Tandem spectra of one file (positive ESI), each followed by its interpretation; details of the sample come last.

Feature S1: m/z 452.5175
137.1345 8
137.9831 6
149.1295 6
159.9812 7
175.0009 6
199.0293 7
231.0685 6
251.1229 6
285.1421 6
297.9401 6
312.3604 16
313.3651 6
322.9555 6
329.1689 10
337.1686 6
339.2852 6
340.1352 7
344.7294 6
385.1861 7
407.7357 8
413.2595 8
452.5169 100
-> Tentative composition C31H66N+. Elutes at 670 s.

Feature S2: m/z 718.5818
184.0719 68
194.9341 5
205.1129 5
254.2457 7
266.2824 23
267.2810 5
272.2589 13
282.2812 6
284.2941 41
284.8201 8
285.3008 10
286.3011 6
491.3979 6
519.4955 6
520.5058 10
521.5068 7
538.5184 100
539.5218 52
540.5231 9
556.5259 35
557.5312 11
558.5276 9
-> Neutral losses: C6H10O5 to 556.5259, C6H12O6 to 538.5184. Tentative formulas, best first: C39H81N3O6P+ (score 0.09, explains 91%). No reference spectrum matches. Elutes at 677 s.

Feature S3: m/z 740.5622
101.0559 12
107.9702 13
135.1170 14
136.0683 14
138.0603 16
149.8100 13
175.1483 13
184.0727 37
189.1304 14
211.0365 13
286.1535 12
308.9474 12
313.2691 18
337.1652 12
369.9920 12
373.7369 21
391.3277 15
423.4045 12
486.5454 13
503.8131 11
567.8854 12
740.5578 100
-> Tentative composition C42H79NO7P+. A better scan would help confirm this. Elutes at 678 s.

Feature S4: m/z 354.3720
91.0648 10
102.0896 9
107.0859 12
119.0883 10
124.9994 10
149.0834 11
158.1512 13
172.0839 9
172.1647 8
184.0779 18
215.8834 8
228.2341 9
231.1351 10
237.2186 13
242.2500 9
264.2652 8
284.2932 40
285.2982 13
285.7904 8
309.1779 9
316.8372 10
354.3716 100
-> Tentative composition C23H48NO+. Elutes at 681 s.

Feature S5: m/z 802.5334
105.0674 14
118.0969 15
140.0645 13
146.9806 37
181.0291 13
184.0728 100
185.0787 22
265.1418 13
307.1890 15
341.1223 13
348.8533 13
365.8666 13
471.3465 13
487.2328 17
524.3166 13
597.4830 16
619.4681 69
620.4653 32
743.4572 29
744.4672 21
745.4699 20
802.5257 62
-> Neutral losses: C3H9N to 743.4572. Low-mass fragments fit 118.0969 C4H12N3O+. No formula scored well. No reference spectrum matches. Elutes at 692 s.

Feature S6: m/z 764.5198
105.0675 5
109.1042 9
118.0732 5
133.1003 7 C10H13+
137.1300 5
146.9830 6 C4H4O4P+
159.1144 9
183.1132 8 C7H20O3P+
184.0737 61
197.1246 5
219.1405 6
239.2408 6
282.2830 7
313.2738 14 C19H37O3+
314.2795 8
315.2822 6
354.2757 7
623.5001 100
624.5035 55
624.5803 6
625.5123 13
626.5153 6
-> The ion is C43H75NO8P+. Class: Glycerophospholipids. Confidence 0.99. Elutes at 702 s.

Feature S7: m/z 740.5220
105.0720 35
109.1138 17
120.9652 36
121.1015 20 C9H13+
164.0086 81
184.0743 100
203.1810 19
264.2693 30 C18H34N+
313.2722 47 C19H37O3+
330.2808 26 C22H36NO+
433.2323 17 C21H38O7P+
439.2203 18 C23H36O6P+
564.5307 25 C36H70NO3+
575.5074 20
576.5046 20
597.4857 57
598.4960 24 C35H69NO4P+
599.5006 84 C39H67O4+
600.5051 62 C35H71NO4P+
600.6092 19
695.4642 18 C39H68O8P+
738.4999 39
-> Tentative composition C41H75NO8P+. Class: Glycerophospholipids. Confidence 0.82. Elutes at 719 s.

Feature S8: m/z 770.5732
110.1060 3
120.9647 10
132.0990 3
135.1181 4
145.1028 3
164.0091 6 C4H7NO4P+
184.0748 100 C12H10NO+
185.0762 9
186.0737 5
218.0931 3
387.3344 4
417.2409 4
455.8874 3
487.2230 5
509.3920 3
625.5023 3
626.5221 5 C37H73NO4P+
627.5220 3
629.4911 4
647.5001 3
727.4731 10
770.5753 7 C43H81NO8P+ (precursor)
-> Tentative composition C43H81NO8P+. Elutes at 721 s.

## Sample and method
Source: Homo sapiens
Mass spectrometer: maXis
Study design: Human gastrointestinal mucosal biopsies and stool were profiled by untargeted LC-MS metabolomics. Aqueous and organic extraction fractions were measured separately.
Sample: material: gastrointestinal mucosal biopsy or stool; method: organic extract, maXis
Title: Human dataset
